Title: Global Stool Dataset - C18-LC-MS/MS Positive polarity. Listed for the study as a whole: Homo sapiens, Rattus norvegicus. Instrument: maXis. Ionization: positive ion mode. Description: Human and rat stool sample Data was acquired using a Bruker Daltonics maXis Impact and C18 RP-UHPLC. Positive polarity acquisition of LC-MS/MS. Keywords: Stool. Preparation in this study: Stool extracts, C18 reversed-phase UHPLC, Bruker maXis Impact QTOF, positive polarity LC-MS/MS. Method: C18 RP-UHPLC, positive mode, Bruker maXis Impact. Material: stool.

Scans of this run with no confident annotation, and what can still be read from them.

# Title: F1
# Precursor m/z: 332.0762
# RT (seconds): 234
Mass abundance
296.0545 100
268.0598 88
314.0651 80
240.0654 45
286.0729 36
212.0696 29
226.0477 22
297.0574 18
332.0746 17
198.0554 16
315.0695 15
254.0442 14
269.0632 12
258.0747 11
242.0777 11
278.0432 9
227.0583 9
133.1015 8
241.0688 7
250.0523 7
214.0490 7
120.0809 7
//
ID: Ion C16H14NO7+, likely [M+H]+ of C16H13NO7; structure open. Estimated probability 0.89.
Annotated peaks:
- 332.0746 C16H14NO7+ (precursor)
- 314.0651 C16H12NO6+
- 296.0545 C16H10NO5+
- 268.0598 C15H10NO4+
- 258.0747 C14H12NO4+
- 254.0442 C14H8NO4+
- 240.0654 C14H10NO3+
- 226.0477 C10H10O6+•
- 214.0490 C12H8NO3+
- 212.0696 C13H10NO2+
- 198.0554 C12H8NO2+
- 120.0809 C8H10N+

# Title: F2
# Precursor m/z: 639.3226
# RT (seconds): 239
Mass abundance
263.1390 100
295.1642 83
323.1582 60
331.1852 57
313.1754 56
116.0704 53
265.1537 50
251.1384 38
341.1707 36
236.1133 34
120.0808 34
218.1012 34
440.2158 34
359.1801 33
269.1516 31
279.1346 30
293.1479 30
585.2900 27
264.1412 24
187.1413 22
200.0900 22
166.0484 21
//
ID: Tentative composition C30H47N4O11+. Estimated probability 0.64.
Ranked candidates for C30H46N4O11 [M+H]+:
- CC(C)CC(NC(=O)C(NCC(=O)C(O)C(O)C(O)CO)C(C)O)C(=O)NC(Cc1ccccc1)C(=O)N1CCCC1C(=O)O (in silico): 0.14
- other: 0.86
Annotated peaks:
- 585.2900 C30H41N4O8+
- 359.1801 C16H27N2O7+
- 341.1707 C16H25N2O6+
- 331.1852 C15H27N2O6+
- 323.1582 C16H23N2O5+
- 313.1754 C15H25N2O5+
- 295.1642 C15H23N2O4+
- 293.1479 C15H21N2O4+
- 279.1346 C14H19N2O4+
- 265.1537 C14H21N2O3+
- 263.1390 C14H19N2O3+
- 251.1384 C13H19N2O3+
- 236.1133 C9H18NO6+
- 218.1012 C9H16NO5+
- 200.0900 C7H12N4O3+•
- 166.0484 C6H6N4O2+•
- 120.0808 C8H10N+
- 116.0704 C5H10NO2+

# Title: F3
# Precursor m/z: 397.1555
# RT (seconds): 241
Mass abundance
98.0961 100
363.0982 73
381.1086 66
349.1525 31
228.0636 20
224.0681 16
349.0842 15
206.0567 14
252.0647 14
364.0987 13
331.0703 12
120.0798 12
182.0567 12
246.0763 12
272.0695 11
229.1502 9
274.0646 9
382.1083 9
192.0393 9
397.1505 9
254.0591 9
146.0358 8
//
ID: Precursor loses CH4S to 349.1525. Low-mass fragments fit 120.0798 C8H10N+, 98.0961 C6H12N+.

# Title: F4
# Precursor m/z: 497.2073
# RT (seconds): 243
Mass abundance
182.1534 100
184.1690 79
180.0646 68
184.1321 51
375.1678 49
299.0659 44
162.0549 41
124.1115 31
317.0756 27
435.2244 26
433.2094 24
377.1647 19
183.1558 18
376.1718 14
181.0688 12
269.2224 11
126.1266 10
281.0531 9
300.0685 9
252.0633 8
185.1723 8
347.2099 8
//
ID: Low-mass fragments fit 126.1266 C8H16N+, 124.1115 C8H14N+.

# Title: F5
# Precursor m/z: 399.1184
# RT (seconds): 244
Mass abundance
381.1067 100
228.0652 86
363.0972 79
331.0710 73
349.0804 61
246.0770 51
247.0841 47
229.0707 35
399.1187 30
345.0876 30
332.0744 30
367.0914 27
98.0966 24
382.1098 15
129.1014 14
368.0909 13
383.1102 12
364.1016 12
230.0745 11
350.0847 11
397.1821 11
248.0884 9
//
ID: Ion C20H19N2O7+, likely [M+H]+ of C20H18N2O7; structure open. Estimated probability 0.77.
Annotated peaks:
- 399.1187 C20H19N2O7+ (precursor)
- 381.1067 C20H17N2O6+
- 367.0914 C19H15N2O6+
- 363.0972 C20H15N2O5+
- 349.0804 C19H13N2O5+
- 345.0876 C20H13N2O4+
- 331.0710 C19H11N2O4+
- 247.0841 C13H13NO4+•
- 246.0770 C16H10N2O+•
- 228.0652 C13H10NO3+
- 98.0966 C6H12N+

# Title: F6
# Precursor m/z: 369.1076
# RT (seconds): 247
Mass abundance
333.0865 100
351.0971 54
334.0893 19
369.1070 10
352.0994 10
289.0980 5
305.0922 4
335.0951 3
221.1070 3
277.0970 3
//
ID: Ion C19H17N2O6+, likely [M+H]+ of C19H16N2O6; structure open. Estimated probability 0.84.
Annotated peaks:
- 369.1070 C19H17N2O6+ (precursor)
- 351.0971 C19H15N2O5+
- 333.0865 C19H13N2O4+
- 289.0980 C18H13N2O2+

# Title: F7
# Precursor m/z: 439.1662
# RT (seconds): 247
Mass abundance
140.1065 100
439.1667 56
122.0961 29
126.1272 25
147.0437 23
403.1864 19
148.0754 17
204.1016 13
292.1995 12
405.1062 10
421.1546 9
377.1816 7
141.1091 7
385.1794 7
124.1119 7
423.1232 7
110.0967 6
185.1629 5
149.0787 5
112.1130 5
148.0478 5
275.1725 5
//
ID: Low-mass fragments fit 126.1272 C8H16N+, 124.1119 C8H14N+, 122.0961 C8H12N+, 110.0967 C7H12N+.

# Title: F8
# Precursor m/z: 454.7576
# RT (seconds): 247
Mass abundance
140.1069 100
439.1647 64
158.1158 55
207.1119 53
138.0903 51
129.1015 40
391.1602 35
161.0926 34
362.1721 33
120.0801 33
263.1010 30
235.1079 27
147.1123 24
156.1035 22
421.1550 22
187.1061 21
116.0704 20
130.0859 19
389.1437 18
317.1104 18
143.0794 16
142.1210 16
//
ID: Low-mass fragments fit 147.1123 C6H15N2O2+, 140.1069 C8H14NO+, 120.0801 C8H10N+, 116.0704 C5H10NO2+. Commonly read as 120.0801 (phenylalanine immonium), though other structures fit.

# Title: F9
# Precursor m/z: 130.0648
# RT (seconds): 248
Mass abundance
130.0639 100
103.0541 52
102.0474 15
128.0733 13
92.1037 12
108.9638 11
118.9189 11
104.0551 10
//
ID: Ion formula C9H8N+; adduct and structure open.

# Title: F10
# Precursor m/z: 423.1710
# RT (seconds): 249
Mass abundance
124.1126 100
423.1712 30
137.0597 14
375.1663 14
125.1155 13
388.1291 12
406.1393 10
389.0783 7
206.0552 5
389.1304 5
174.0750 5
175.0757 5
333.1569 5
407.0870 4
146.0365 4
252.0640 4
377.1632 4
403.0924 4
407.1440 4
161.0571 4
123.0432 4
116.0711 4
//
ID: Tentative composition C18H32ClN2O5S+. Estimated probability 0.58.
Ranked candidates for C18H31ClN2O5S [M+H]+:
- CCCC1=CC(C(=O)NC(C(C)Cl)C2OC(SC)C(O)C(O)C2O)N(C)C1: 0.41
- other: 0.59
Annotated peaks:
- 423.1712 C18H32ClN2O5S+ (precursor)
- 375.1663 C17H28ClN2O5+
- 333.1569 C15H26ClN2O4+
- 252.0640 C9H15ClNO5+
- 175.0757 C11H11O2+
- 174.0750 C7H12NO4+
- 146.0365 C6H9ClNO+
- 137.0597 C8H9O2+
- 124.1126 C8H14N+

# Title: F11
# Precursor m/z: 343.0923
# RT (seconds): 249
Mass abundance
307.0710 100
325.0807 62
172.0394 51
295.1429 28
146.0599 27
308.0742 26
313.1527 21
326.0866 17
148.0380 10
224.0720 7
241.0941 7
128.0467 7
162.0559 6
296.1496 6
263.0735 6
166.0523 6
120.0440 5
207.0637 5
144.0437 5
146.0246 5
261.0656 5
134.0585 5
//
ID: Ion C17H15N2O6+, likely [M+H]+ of C17H14N2O6; structure open. Estimated probability 0.88.
Annotated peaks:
- 325.0807 C17H13N2O5+
- 307.0710 C17H11N2O4+
- 261.0656 C16H9N2O2+
- 207.0637 C11H11O4+
- 172.0394 C10H6NO2+
- 148.0380 C8H6NO2+
- 146.0599 C9H8NO+
- 144.0437 C9H6NO+
- 120.0440 C7H6NO+

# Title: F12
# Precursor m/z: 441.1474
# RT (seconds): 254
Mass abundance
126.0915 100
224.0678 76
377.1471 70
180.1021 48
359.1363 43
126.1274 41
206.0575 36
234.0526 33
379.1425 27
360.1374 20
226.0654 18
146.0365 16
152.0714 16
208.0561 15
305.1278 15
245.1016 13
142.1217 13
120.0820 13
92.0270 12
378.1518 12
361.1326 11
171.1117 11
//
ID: Low-mass fragments fit 126.1274 C8H16N+, 126.0915 C7H12NO+.

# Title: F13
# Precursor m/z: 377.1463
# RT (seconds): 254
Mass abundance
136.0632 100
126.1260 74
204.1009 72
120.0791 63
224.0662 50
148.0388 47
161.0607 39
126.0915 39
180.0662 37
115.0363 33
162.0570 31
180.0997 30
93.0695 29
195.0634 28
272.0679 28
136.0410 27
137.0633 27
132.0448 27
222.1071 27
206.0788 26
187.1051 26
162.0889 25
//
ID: Low-mass fragments fit 126.0915 C7H12NO+, 93.0695 C7H9+.

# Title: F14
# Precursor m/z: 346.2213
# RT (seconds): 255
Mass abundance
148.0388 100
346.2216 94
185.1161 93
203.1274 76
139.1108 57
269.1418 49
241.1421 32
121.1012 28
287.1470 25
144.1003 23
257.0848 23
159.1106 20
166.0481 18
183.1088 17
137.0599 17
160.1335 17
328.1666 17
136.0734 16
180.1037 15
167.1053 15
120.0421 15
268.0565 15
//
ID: A weak lead: CAR 10:1;O2, C17H31NO6, [M+H]+. A better scan would help confirm this. Estimated probability 0.57.
Annotated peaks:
- 346.2216 C17H32NO6+ (precursor)
- 287.1470 C14H23O6+
- 241.1421 C13H21O4+
- 203.1274 C10H19O4+
- 185.1161 C10H17O3+
- 167.1053 C10H15O2+
- 160.1335 C8H18NO2+
- 148.0388 C8H6NO2+
- 139.1108 C9H15O+
- 137.0599 C8H9O2+
- 121.1012 C9H13+

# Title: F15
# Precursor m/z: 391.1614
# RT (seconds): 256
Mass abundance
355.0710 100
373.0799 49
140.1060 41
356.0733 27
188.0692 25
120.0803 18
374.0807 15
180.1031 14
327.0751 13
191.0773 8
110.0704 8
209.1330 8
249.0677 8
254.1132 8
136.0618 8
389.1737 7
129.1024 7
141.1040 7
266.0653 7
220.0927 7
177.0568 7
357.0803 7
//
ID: Low-mass fragments fit 129.1024 C6H13N2O+, 120.0803 C8H10N+, 110.0704 C5H8N3+. Commonly read as 120.0803 (phenylalanine immonium), though other structures fit.
